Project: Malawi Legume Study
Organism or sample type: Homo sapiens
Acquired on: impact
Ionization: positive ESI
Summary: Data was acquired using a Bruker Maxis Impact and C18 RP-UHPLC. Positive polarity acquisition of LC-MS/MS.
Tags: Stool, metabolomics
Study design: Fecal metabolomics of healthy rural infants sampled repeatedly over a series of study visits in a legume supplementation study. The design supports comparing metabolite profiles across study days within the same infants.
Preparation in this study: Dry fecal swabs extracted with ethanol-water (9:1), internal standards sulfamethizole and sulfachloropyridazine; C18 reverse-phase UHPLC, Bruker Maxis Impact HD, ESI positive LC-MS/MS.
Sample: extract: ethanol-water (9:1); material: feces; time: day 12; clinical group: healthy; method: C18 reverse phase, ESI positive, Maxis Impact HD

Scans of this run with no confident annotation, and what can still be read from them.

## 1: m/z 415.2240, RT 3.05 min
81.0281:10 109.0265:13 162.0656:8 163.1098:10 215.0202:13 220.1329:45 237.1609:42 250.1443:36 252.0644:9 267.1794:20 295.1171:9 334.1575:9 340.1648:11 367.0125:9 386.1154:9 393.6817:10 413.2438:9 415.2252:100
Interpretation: Ion formula probably C23H31N2O5+. This scan alone may not settle the call. (p = 0.81).
Peak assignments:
220.1329 C13H18NO2+
237.1609 C13H21N2O2+
250.1443 C14H20NO3+
334.1575 C22H22O3+•
340.1648 C21H24O4+•
415.2252 precursor

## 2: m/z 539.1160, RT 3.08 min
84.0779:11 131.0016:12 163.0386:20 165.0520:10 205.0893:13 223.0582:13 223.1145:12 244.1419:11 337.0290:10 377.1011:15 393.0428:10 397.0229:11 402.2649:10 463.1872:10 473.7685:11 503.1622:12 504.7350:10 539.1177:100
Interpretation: Ion formula probably C25H24NaO12+.

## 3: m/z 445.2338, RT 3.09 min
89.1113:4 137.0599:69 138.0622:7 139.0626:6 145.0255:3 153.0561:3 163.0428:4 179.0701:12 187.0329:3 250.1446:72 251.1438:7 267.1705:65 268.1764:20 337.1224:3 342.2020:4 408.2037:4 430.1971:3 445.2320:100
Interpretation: Tentatively JBIR-94, COc1cc(CCC(=O)NCCCCNC(=O)CCc2ccc(O)c(OC)c2)ccc1O (C24H32N2O6, [M+H]+). (p = 0.64).
Ranked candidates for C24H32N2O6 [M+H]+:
JBIR-94, COc1cc(CCC(=O)NCCCCNC(=O)CCc2ccc(O)c(OC)c2)ccc1O 0.64
none of these 0.36
Peak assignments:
137.0599 C8H9O2+
145.0255 C4H5N2O4+
179.0701 C10H11O3+
250.1446 C14H20NO3+
251.1438 C18H19O+
267.1705 C14H23N2O3+
445.2320 precursor

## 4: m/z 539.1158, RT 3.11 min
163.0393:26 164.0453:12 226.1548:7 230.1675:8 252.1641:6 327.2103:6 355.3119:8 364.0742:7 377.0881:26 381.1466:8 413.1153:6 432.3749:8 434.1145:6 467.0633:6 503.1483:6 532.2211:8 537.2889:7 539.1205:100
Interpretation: Likely formula C25H24O12 ([M+Na]+, ion C25H24NaO12+).

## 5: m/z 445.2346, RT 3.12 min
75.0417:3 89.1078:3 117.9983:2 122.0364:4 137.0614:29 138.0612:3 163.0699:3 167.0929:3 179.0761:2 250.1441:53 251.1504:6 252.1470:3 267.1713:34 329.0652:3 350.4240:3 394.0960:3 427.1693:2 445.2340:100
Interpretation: Ion formula C24H33N2O6+; adduct and structure open. This scan alone may not settle the call. (p = 0.92).
Ranked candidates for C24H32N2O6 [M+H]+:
JBIR-94, COc1cc(CCC(=O)NCCCCNC(=O)CCc2ccc(O)c(OC)c2)ccc1O 0.33
none of these 0.67
Peak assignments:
89.1078 C4H13N2+
250.1441 C14H20NO3+
267.1713 C14H23N2O3+
445.2340 precursor

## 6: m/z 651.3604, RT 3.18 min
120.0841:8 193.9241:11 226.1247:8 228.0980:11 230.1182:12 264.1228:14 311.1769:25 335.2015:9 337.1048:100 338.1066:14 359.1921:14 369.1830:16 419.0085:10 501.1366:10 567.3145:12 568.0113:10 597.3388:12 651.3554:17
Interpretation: Likely formula C32H50N4O10 ([M+H]+, ion C32H51N4O10+). This scan alone may not settle the call. (p = 0.87).
Ranked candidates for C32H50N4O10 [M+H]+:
CC(C)CC(NC(=O)C(Cc1ccccc1)NCC(=O)C(O)C(O)C(O)CO)C(=O)NC(CC(C)C)C(=O)N1CCCC1C(=O)O (in silico) 0.14
none of these 0.86
Peak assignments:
228.0980 C9H14N3O4+
230.1182 C14H16NO2+
264.1228 C14H18NO4+
311.1769 C19H23N2O2+
335.2015 C23H27O2+
369.1830 C21H25N2O4+
597.3388 C30H49N2O10+ loss of C2H2N2
651.3554 precursor

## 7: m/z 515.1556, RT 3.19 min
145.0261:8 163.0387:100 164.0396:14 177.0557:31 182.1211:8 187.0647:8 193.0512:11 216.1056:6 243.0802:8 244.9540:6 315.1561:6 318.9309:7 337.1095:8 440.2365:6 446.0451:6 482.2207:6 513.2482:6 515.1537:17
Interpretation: Ion formula probably C26H27O11+. (p = 0.55).
Peak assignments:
163.0387 C9H7O3+
177.0557 C10H9O3+
243.0802 C18H11O+
337.1095 C20H17O5+
515.1537 precursor

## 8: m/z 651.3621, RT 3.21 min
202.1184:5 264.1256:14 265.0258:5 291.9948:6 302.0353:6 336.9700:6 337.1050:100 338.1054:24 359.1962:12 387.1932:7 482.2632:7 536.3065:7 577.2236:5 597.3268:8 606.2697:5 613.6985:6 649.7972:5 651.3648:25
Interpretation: Likely formula C32H50N4O10 ([M+H]+, ion C32H51N4O10+). This scan alone may not settle the call. (p = 0.81).
Ranked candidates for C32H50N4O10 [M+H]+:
CC(C)CC(NC(=O)C(Cc1ccccc1)NCC(=O)C(O)C(O)C(O)CO)C(=O)NC(CC(C)C)C(=O)N1CCCC1C(=O)O (in silico) 0.14
none of these 0.86
Peak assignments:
202.1184 C8H16N3O3+
264.1256 C17H16N2O+•
359.1962 C20H27N2O4+
387.1932 C21H27N2O5+
597.3268 C32H45N4O7+ loss of 3 H2O
651.3648 precursor

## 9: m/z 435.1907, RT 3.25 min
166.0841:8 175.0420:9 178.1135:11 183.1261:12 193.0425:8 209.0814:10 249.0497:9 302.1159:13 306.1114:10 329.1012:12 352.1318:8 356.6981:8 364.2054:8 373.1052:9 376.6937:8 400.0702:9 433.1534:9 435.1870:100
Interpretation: Ion formula probably C23H28N2NaO5+. Another ion of the same compound would help confirm this.

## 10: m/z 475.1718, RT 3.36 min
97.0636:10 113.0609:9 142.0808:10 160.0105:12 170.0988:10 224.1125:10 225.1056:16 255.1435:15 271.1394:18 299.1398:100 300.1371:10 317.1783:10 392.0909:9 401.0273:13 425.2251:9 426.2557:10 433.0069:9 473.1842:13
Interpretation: Neutral losses: C6H8O6 to 299.1398. By mass alone: 113.0609 C6H9O2+. No formula scored well. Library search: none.

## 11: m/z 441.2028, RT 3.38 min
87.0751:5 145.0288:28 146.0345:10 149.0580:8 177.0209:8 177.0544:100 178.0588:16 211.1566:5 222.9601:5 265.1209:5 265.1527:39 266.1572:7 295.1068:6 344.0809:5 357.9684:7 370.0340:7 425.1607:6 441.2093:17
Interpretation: [M+H]+ of C24H28N2O6; probably Diferuloyl putrescine, COc1cc(C=CC(=O)NCCCCNC(=O)C=Cc2ccc(O)c(OC)c2)ccc1O or a near isomer. (p = 0.74).
Ranked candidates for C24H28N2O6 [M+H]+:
Diferuloyl putrescine, COc1cc(C=CC(=O)NCCCCNC(=O)C=Cc2ccc(O)c(OC)c2)ccc1O 0.45
COc1ccc(C=CC(=O)NCCCCNC(=O)C=Cc2ccc(OC)c(O)c2)cc1O 0.11
COc1cc(C=CC(=O)NCCCCNC(=O)C=Cc2cccc(O)c2OC)ccc1O 0.04
none of these 0.40
Peak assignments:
145.0288 C9H5O2+
177.0544 C10H9O3+
265.1209 C18H17O2+
295.1068 C17H15N2O3+

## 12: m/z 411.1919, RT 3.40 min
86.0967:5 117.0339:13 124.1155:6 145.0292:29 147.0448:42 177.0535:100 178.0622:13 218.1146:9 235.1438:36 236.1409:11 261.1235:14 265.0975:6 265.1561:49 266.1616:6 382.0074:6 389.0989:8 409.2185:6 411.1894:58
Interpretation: Tentatively COc1cc(C=CC(=O)NCCCCNC(=O)C=Cc2ccc(O)cc2)ccc1O (C23H26N2O5, [M+H]+). (p = 0.68).
Ranked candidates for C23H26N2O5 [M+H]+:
COc1cc(C=CC(=O)NCCCCNC(=O)C=Cc2ccc(O)cc2)ccc1O 0.68
Coumaroyl feruloylputrescine, COc1cc(C=CC(=O)N(CCCCN)C(=O)C=Cc2ccc(O)cc2)ccc1O 0.04
none of these 0.28
Peak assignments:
86.0967 C5H12N+
117.0339 C8H5O+
145.0292 C9H5O2+
147.0448 C9H7O2+
177.0535 C10H9O3+
178.0622 C10H10O3+•
235.1438 C13H19N2O2+
236.1409 C14H20O3+•
261.1235 C14H17N2O3+
265.0975 C16H13N2O2+
265.1561 C14H21N2O3+
411.1894 precursor

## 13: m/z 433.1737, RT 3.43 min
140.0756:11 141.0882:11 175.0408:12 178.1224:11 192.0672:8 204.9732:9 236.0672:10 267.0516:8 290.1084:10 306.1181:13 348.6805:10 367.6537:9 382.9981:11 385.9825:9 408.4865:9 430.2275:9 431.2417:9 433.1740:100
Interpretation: Ion formula C23H26N2NaO5+; adduct and structure open. Another ion of the same compound would help confirm this.

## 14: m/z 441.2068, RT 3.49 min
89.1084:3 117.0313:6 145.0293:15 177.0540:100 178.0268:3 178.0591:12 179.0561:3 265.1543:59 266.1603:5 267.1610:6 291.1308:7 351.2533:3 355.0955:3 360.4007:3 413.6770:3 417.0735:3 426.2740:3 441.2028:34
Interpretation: Likely Diferuloyl putrescine, COc1cc(C=CC(=O)NCCCCNC(=O)C=Cc2ccc(O)c(OC)c2)ccc1O (C24H28N2O6, [M+H]+). (p = 0.75).
Ranked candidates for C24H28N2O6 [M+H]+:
Diferuloyl putrescine, COc1cc(C=CC(=O)NCCCCNC(=O)C=Cc2ccc(O)c(OC)c2)ccc1O 0.75
none of these 0.25
Peak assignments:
145.0293 C9H5O2+
177.0540 C10H9O3+ feruloyl acylium
265.1543 C14H21N2O3+
441.2028 precursor

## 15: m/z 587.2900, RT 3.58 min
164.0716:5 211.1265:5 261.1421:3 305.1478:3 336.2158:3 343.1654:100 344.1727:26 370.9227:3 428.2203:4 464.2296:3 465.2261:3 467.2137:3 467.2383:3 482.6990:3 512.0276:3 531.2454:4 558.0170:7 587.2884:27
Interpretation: Likely formula C33H38N4O6 ([M+H]+, ion C33H39N4O6+). This scan alone may not settle the call. (p = 0.90).
Ranked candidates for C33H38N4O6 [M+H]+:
C=CC1=C(C)C(Cc2[nH]c(C=C3N=C(CC4NC(=O)C(C)=C4C=C)C(C)=C3CCC(=O)O)c(CCC(=O)O)c2C)NC1=O (in silico) 0.12
none of these 0.88
Peak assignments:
164.0716 C9H10NO2+
343.1654 C19H23N2O4+
344.1727 C19H24N2O4+•
587.2884 precursor
